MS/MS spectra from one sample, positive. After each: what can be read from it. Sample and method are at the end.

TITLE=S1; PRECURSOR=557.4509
(89.0598 10.8), (95.0856 11.8) [C7H11+], (97.1016 9.7) [C7H13+], (107.0852 10.8) [C8H11+], (109.1017 17.7) [C8H13+], (119.0830 11.5), (123.0805 8.3) [C8H11O+], (125.0963 19.7) [C8H13O+],
(133.0876 14.5), (133.1002 13.9) [C10H13+], (149.1307 9.9), (151.1116 8.9) [C10H15O+], (161.1313 10.0) [C12H17+], (175.1457 9.0), (177.1142 10.4), (189.1126 13.2) [C9H17O4+],
(209.1155 12.6) [C12H17O3+], (227.1250 22.1), (245.1355 12.9) [C19H17+], (279.2262 10.0), (293.2051 8.4), (303.2306 10.3) [C20H31O2+], (317.2468 10.3) [C21H33O2+], (345.1985 15.8),
(539.4365 11.9), (555.3185 14.2), (555.3816 17.1), (557.4509 100.0) [C36H61O4+ precursor]
END
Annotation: Tentative composition C36H61O4+. A better scan would help confirm this. Confidence 0.71. It comes off at 6.6 min.

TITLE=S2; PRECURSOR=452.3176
(83.0865 6.8) [C6H11+], (89.0608 33.3) [C4H9O2+], (101.0978 7.8) [C6H13O+], (105.0342 9.3) [C7H5O+], (107.0862 11.5) [C8H11+], (111.0445 17.2) [C6H7O2+], (119.0854 8.0) [C9H11+], (123.0799 6.5) [C8H11O+],
(127.0768 8.6) [C7H11O2+], (133.0990 6.2), (135.0796 6.6) [C9H11O+], (145.0996 10.2) [C11H13+], (145.1213 32.0) [C8H17O2+], (154.0867 6.7) [C8H12NO2+], (155.0687 100.0) [C8H11O3+], (156.0726 13.5),
(157.0849 35.6) [C8H13O3+], (163.1325 42.2) [C8H19O3+], (173.0811 13.2) [C8H13O4+], (184.0718 7.8), (217.1060 19.1) [C10H17O5+], (255.1564 12.2), (317.1925 32.1), (331.1482 8.1),
(421.1749 7.7), (449.2460 22.9), (450.2466 11.7), (450.2870 9.9)
END
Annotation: Tentatively Bis[2-(2-butoxyethoxy)ethyl] hexandioate, CCCCOCCOCCOC(=O)CCCCC(=O)OCCOCCOCCCC (C22H42O8, [M+NH4]+). Confidence 0.64. It comes off at 6.7 min.
Possible structures for C22H42O8 [M+NH4]+ (probability): Bis[2-(2-butoxyethoxy)ethyl] hexandioate, CCCCOCCOCCOC(=O)CCCCC(=O)OCCOCCOCCCC, p=0.64 | bis[2-[2-(2-methylpropoxy)ethoxy]ethyl] hexanedioate, CC(C)COCCOCCOC(=O)CCCCC(=O)OCCOCCOCC(C)C, p=0.05 | not listed, p=0.31

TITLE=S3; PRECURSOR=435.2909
(83.0502 4.9) [C5H7O+], (89.0607 16.7) [C4H9O2+], (93.0698 5.7) [C7H9+], (95.0847 6.2) [C7H11+], (101.0971 7.1) [C6H13O+ from *CCOCCCC], (105.0331 5.6) [C7H5O+], (109.1005 5.8) [C8H13+], (111.0437 19.5) [C6H7O2+],
(127.0729 7.7), (131.0879 5.1), (137.1312 6.6) [C10H17+], (145.0981 6.4), (145.1208 16.0) [C8H17O2+ from *CCOCCOCCCC], (147.1142 5.7), (149.0585 5.3) [C9H9O2+], (155.0697 100.0) [C8H11O3+],
(156.0729 9.0), (157.0874 22.2) [C8H13O3+], (158.0894 6.3), (159.1204 6.1), (161.1308 7.0) [C12H17+], (163.1341 17.6) [C8H19O3+ from *OCCOCCOCCCC], (173.0792 18.2) [C8H13O4+], (217.1080 7.2) [C10H17O5+],
(261.1337 5.4) [C12H21O6+], (266.2831 14.3), (317.1947 12.1) [C16H29O6+ from *CCOC(=O)CCCCC(=O)OCCOCCOCCCC], (433.2842 10.4)
END
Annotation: [M+H]+ of C22H42O8, probably Bis[2-(2-butoxyethoxy)ethyl] hexandioate, CCCCOCCOCCOC(=O)CCCCC(=O)OCCOCCOCCCC. Confidence 0.72. It comes off at 6.7 min.
Possible structures for C22H42O8 [M+H]+ (probability): Bis[2-(2-butoxyethoxy)ethyl] hexandioate, CCCCOCCOCCOC(=O)CCCCC(=O)OCCOCCOCCCC, p=0.72 | bis[2-[2-(2-methylpropoxy)ethoxy]ethyl] hexanedioate, CC(C)COCCOCCOC(=O)CCCCC(=O)OCCOCCOCC(C)C, p=0.05 | not listed, p=0.23

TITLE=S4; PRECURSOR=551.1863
(105.0336 10.8) [C7H5O+], (149.0590 100.0) [C9H9O2+], (150.0619 11.3), (193.0851 7.1) [C11H13O3+]
END
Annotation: Tentative composition C30H31O10+. A better scan would help confirm this. Confidence 0.78. It comes off at 6.7 min.

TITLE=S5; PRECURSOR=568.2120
(105.0333 7.7) [C7H5O+], (149.0587 100.0) [C9H9O2+], (150.0627 10.1), (193.0843 8.8) [C11H13O3+], (199.1781 3.1), (227.1736 6.7), (233.0752 4.7), (340.2585 4.6),
(381.0897 3.2), (565.2920 4.4)
END
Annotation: C30H34NO10+; most likely C30H30O10 as [M+NH4]+. No structure assigned. A better scan would help confirm this. Confidence 0.88. It comes off at 6.7 min.
Possible structures for C30H30O10 [M+NH4]+ (probability): O=C(OCCOCCOC(=O)c1ccccc1C(=O)OCCOCCOC(=O)c1ccccc1)c1ccccc1 (in silico), p=0.12 | O=C(OCCOCCOC(=O)c1ccc(C(=O)OCCOCCOC(=O)c2ccccc2)cc1)c1ccccc1 (in silico), p=0.05 | not listed, p=0.83

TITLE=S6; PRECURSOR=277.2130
(67.0556 17.6) [C5H7+], (79.0553 49.5) [C6H7+], (81.0338 100.0) [C5H5O+], (81.0708 65.7) [C6H9+], (83.0490 14.7) [C5H7O+], (83.0849 16.4) [C6H11+], (91.0537 56.8) [C7H7+], (93.0700 55.5) [C7H9+],
(95.0491 62.0) [C6H7O+], (95.0863 45.0) [C7H11+], (105.0450 29.8), (105.0693 61.8) [C8H9+], (107.0851 57.8) [C8H11+], (109.0637 22.2) [C7H9O+], (109.1004 34.5) [C8H13+], (117.0682 15.3) [C9H9+],
(119.0849 45.0) [C9H11+], (121.1005 19.1) [C9H13+], (133.1001 52.2) [C10H13+], (135.1164 19.9) [C10H15+], (147.1161 41.4) [C11H15+], (149.1298 16.7), (151.1100 52.4), (161.1306 16.7),
(165.1261 57.0) [C11H17O+], (197.0090 15.6), (215.0195 24.4), (277.2155 54.2) [C18H29O2+ precursor]
END
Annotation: Tentative composition C18H29O2+. A better scan would help confirm this. Confidence 0.73. It comes off at 6.8 min.

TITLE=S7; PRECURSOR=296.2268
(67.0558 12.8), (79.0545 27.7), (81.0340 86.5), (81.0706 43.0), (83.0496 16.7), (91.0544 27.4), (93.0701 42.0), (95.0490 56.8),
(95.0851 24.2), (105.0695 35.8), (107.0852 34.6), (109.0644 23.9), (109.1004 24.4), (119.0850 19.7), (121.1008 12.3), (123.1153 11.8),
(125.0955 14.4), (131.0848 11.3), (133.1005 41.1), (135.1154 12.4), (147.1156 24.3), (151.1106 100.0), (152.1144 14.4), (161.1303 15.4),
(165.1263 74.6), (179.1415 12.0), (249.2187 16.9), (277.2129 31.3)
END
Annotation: A weak lead: FA 18:3;O, C18H30O3, [M+H]+. What was isolated is the M+1 isotope of that ion. Confidence 0.55. It comes off at 6.8 min.

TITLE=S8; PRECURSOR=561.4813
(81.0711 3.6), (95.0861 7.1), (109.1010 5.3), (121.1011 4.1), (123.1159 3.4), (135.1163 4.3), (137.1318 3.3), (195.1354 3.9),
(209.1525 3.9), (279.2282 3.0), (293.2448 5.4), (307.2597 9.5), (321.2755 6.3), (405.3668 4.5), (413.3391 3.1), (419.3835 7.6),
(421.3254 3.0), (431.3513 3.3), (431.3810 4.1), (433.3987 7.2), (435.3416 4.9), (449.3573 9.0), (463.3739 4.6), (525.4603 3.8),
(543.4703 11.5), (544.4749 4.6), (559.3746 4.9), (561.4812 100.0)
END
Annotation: The ion is C36H65O4+. It comes off at 6.8 min.

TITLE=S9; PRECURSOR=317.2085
(105.0348 33.9) [C7H5O+], (149.0602 100.0) [C9H9O2+], (150.0632 10.5), (317.2101 4.6) [C18H30NaO3+ precursor]
END
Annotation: A weak lead: FA 18:3;O, C18H30O3, [M+Na]+. This ion alone may not settle the call. Confidence 0.58. It comes off at 6.9 min.

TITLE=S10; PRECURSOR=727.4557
(85.1036 8.8), (87.0466 9.3), (89.0617 44.8) [C4H9O2+], (102.0692 10.6), (121.0666 21.2) [C8H9O+], (124.0828 14.2), (133.0878 100.0) [C6H13O3+], (144.0788 25.4),
(146.0953 9.2), (147.0824 11.8) [C10H11O+], (155.1024 11.7), (165.0930 20.0) [C10H13O2+], (166.0924 21.8), (175.0982 7.7) [C8H15O4+], (177.1145 51.5) [C8H17O4+], (188.1042 12.4),
(209.1190 7.5) [C12H17O3+], (221.1399 15.0) [C10H21O5+], (247.2084 51.6) [C17H27O+], (248.2121 12.8), (291.2344 43.4) [C19H31O2+], (292.2389 9.9), (407.2074 15.9) [C20H32NaO7+], (451.2334 18.9) [C22H36NaO8+],
(495.2593 14.9) [C24H40NaO9+], (724.4354 33.5), (724.9395 27.7), (725.4450 19.4)
END
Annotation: Tentative composition C37H68NaO12+. This ion alone may not settle the call. Confidence 0.61. It comes off at 6.9 min.

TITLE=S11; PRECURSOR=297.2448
(67.0571 10.4), (79.0567 6.7), (81.0719 26.9) [C6H9+], (83.0514 4.4), (83.0871 4.5) [C6H11+], (91.0565 4.7), (93.0720 12.3), (95.0871 39.4) [C7H11+],
(97.0664 4.6) [C6H9O+], (105.0714 5.6) [C8H9+], (107.0874 12.2) [C8H11+], (109.1028 26.1) [C8H13+], (113.0611 4.8) [C6H9O2+], (121.1027 6.8) [C9H13+], (123.1193 5.8), (127.1133 6.5) [C8H15O+],
(135.1186 13.2) [C10H15+], (137.1326 4.9) [C10H17+], (139.1126 4.6) [C9H15O+], (149.1331 6.5) [C11H17+], (153.1296 6.2), (155.1450 24.9) [C10H19O+], (169.1240 100.0) [C10H17O2+], (169.1599 7.0) [C11H21O+],
(170.1280 10.3), (183.1395 15.7) [C11H19O2+], (251.2396 5.7) [C17H31O+], (279.2335 8.5) [C18H31O2+]
END
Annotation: Tentative composition C18H33O3+. A better scan would help confirm this. Confidence 0.65. It comes off at 7.1 min.

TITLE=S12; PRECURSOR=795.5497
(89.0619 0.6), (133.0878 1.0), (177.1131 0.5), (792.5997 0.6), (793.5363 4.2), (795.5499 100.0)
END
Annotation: Tentative composition C39H80NaO14+. This ion alone may not settle the call. It comes off at 7.2 min.

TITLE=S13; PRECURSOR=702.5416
(71.0882 3.6), (85.1032 12.0) [C6H13+], (87.0450 5.5) [C4H7O2+], (89.0615 51.8) [C4H9O2+], (99.1196 5.7), (111.1185 7.4) [C8H15+], (113.1341 6.5) [C8H17+], (117.0927 6.7) [C6H13O2+],
(125.1340 5.5) [C9H17+], (127.1488 6.8) [C9H19+], (131.0709 5.4) [C6H11O3+], (133.0874 100.0) [C6H13O3+], (134.0907 6.0), (161.1191 3.6), (175.0974 4.9) [C8H15O4+], (177.1137 50.4) [C8H17O4+],
(178.1158 3.6), (183.2115 4.4) [C13H27+], (221.1410 14.4), (241.2195 4.2), (265.1666 5.6) [C12H25O6+], (271.2660 6.8) [C17H35O2+], (309.1936 4.4), (315.2921 9.7),
(503.3112 12.0) [C22H47O12+], (685.5150 27.7) [C35H73O12+], (686.5183 10.9), (702.5422 47.7) [C35H76NO12+ precursor]
END
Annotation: Tentatively CCCCCCCCCCCCCOCCOCCOCCOCCOCCOCCOCCOCCOCCOCCOCCO or a related isomer (C35H72O12, [M+NH4]+). Class: Organooxygen compounds. Confidence 0.52. It comes off at 7.2 min.
Possible structures for C35H72O12 [M+NH4]+ (probability): CCCCCCCCCCCCCOCCOCCOCCOCCOCCOCCOCCOCCOCCOCCOCCO, p=0.41 | CC(C)CCCCCCCCCCOCCOCCOCCOCCOCCOCCOCCOCCOCCOCCOCCO, p=0.07 | not listed, p=0.52

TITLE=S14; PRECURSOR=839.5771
(89.0613 0.8) [C4H9O2+], (133.0872 1.8) [C6H13O3+], (177.1132 0.9) [C8H17O4+], (835.6235 0.8), (836.6285 1.1), (837.5623 1.1), (839.5763 100.0) [C41H84NaO15+ precursor]
END
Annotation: Tentative composition C41H84NaO15+. A better scan would help confirm this. Confidence 0.63. It comes off at 7.2 min.
Possible structures for C41H84O15 [M+Na]+ (probability): CCCCCCCCCCCCCOCCOCCOCCOCCOCCOCCOCCOCCOCCOCCOCCOCCOCCOCCO, p=0.25 | CC(C)CCCCCCCCCCOCCOCCOCCOCCOCCOCCOCCOCCOCCOCCOCCOCCOCCOCCO, p=0.03 | not listed, p=0.72

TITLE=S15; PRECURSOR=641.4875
(71.0885 5.5), (85.1040 15.9), (87.0463 5.3), (89.0617 60.9) [C4H9O2+], (99.1170 5.4) [C7H15+], (111.1184 4.1) [C8H15+], (113.1356 4.6), (117.0927 7.4) [C6H13O2+],
(127.1492 4.9) [C9H19+], (131.0720 5.2) [C6H11O3+], (133.0875 100.0) [C6H13O3+], (134.0914 6.8), (149.0615 3.9), (163.0748 4.1) [C10H11O2+], (175.0979 3.3), (177.1138 51.1) [C8H17O4+],
(178.1159 3.9), (183.2139 5.0), (221.1401 9.2) [C10H21O5+], (271.2652 3.4), (315.2910 3.8), (384.2477 3.5), (459.2834 5.1) [C20H43O11+], (639.4125 14.1)
END
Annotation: Tentative composition C33H69O11+. A better scan would help confirm this. Confidence 0.65. It comes off at 7.3 min.
Possible structures for C33H68O11 [M+H]+ (probability): C13-Alcohol-10-ethoxylate, CCCCCCCCCCCCCOCCOCCOCCOCCOCCOCCOCCOCCOCCOCCO, p=0.21 | not listed, p=0.79

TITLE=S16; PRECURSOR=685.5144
(71.0873 3.8), (85.1035 12.6), (87.0457 5.1) [C4H7O2+], (89.0616 52.7) [C4H9O2+], (90.0640 3.2), (99.1182 5.2) [C7H15+], (111.1180 3.6), (113.1350 4.6),
(117.0924 6.2) [C6H13O2+], (127.1505 6.5), (133.0875 100.0) [C6H13O3+], (134.0901 6.3), (175.0969 3.1), (177.1141 49.1) [C8H17O4+], (183.2118 4.1) [C13H27+], (221.1407 13.3) [C10H21O5+],
(227.2384 3.2), (265.1667 3.9), (315.2916 4.0), (503.3088 4.3) [C22H47O12+], (683.4457 8.2), (685.5129 3.8) [C35H73O12+ precursor]
END
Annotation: Tentatively CCCCCCCCCCCCCOCCOCCOCCOCCOCCOCCOCCOCCOCCOCCOCCO or a related isomer (C35H72O12, [M+H]+). Confidence 0.50. It comes off at 7.3 min.
Possible structures for C35H72O12 [M+H]+ (probability): CCCCCCCCCCCCCOCCOCCOCCOCCOCCOCCOCCOCCOCCOCCOCCO, p=0.42 | CC(C)CCCCCCCCCCOCCOCCOCCOCCOCCOCCOCCOCCOCCOCCOCCO, p=0.05 | not listed, p=0.53

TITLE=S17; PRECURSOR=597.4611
(71.0872 6.8) [C5H11+], (83.0862 3.4), (85.1035 22.7), (89.0617 73.2) [C4H9O2+], (97.1028 3.9), (99.1183 5.7) [C7H15+], (111.1185 5.8) [C8H15+], (113.1341 5.9) [C8H17+],
(117.0923 6.9) [C6H13O2+], (127.1496 5.2) [C9H19+], (131.0724 3.9), (133.0876 100.0) [C6H13O3+], (134.0901 5.8), (149.0615 8.3) [C9H9O2+], (163.0782 10.1), (177.1137 40.7) [C8H17O4+],
(183.2129 3.1), (221.1410 5.1) [C10H21O5+], (233.0800 9.1), (327.2027 3.3), (362.2367 4.1), (371.2285 4.2) [C16H35O9+], (381.0973 9.0), (415.2602 6.5),
(428.2729 3.3), (479.1730 3.1), (595.3839 13.3), (597.4612 3.7) [C31H65O10+ precursor]
END
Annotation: C31H65O10+; most likely C31H64O10 as [M+H]+. No structure assigned. A better scan would help confirm this. Confidence 0.82. It comes off at 7.3 min.
Possible structures for C31H64O10 [M+H]+ (probability): CCCCCCCCCCCCCOCCOCCOCCOCCOCCOCCOCCOCCOCCO, p=0.21 | CC(C)CCCCCCCCCCOCCOCCOCCOCCOCCOCCOCCOCCOCCO, p=0.03 | CCCCCCCCCCC(C)COCCOCCOCCOCCOCCOCCOCCOCCOCCO, p=0.03 | not listed, p=0.73

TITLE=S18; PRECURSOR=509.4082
(69.0727 4.9), (71.0884 15.6), (83.0889 4.2), (85.1033 30.5), (89.0615 76.5), (90.0638 5.4), (95.0868 4.7) [C7H11+], (97.1021 7.5) [C7H13+],
(99.1188 5.7) [C7H15+], (111.1189 3.9), (113.1344 5.2) [C8H17+], (125.0974 8.2) [C8H13O+], (133.0874 100.0), (134.0886 6.7), (147.1185 4.0), (177.1134 42.3),
(178.1166 4.8), (195.1250 6.4) [C8H19O5+], (221.1410 5.7), (239.1503 5.1) [C10H23O6+], (283.1755 8.2) [C12H27O7+], (289.1643 4.5), (327.2024 11.9) [C14H31O8+], (333.1901 10.7),
(362.2305 5.2), (377.2162 3.8), (465.3849 4.6), (507.3316 29.5)
END
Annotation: Tentative composition C27H57O8+. Confidence 0.52. It comes off at 7.3 min.
Possible structures for C27H56O8 [M+H]+ (probability): CCCCCCCCCCCCCOCCOCCOCCOCCOCCOCCOCCO, p=0.21 | CC(C)CCCCCCCCCCOCCOCCOCCOCCOCCOCCOCCO, p=0.04 | not listed, p=0.75

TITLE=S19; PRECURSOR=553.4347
(71.0882 8.8), (85.1033 19.3), (87.0458 4.9) [C4H7O2+], (89.0617 71.0) [C4H9O2+], (90.0649 3.1), (97.1035 3.8), (104.1092 3.1), (111.1189 5.5) [C8H15+],
(113.1333 4.6) [C8H17+], (117.0937 3.2), (125.1353 3.1), (127.1508 4.7), (133.0876 100.0) [C6H13O3+], (134.0916 7.2), (177.1138 39.5) [C8H17O4+], (178.1164 4.6),
(184.0752 13.8), (221.1405 6.2) [C10H21O5+], (283.1775 3.4), (289.1668 4.2) [C14H25O6+], (315.2909 3.7), (318.2086 4.9), (327.2008 4.6) [C14H31O8+], (333.1930 3.7),
(340.2213 3.4), (371.2339 7.0), (550.3904 4.4), (551.3635 6.0)
END
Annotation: Tentative composition C29H61O9+. A better scan would help confirm this. Confidence 0.54. It comes off at 7.3 min.
Possible structures for C29H60O9 [M+H]+ (probability): CCCCCCCCCCCCCOCCOCCOCCOCCOCCOCCOCCOCCO, p=0.11 | not listed, p=0.89

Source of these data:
Source: Homo sapiens
MS platform: maXis
Preparation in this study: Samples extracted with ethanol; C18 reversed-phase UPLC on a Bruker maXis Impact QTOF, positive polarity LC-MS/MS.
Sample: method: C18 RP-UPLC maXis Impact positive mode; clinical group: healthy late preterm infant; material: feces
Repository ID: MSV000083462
